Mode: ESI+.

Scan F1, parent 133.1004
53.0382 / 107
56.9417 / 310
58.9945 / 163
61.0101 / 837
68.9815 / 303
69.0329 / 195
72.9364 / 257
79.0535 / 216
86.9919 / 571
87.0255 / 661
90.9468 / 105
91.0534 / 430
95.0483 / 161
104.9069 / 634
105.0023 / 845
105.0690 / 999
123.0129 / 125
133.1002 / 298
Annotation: Composition C10H13+; not identified further. Much of the strong signal is not assigned to this ion. Observed at 2.8 min.

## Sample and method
Species: Homo sapiens
Mass spectrometer: Orbitrap Fusion Lumos
Preparation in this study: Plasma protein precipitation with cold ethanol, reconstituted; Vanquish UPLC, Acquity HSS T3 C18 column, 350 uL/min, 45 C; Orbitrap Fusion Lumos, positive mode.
Run details: method: C18 HSS T3, positive mode; group: suite 1 material A; material: plasma (NIST RM 8231 suite); extract: cold ethanol protein precipitation
Study: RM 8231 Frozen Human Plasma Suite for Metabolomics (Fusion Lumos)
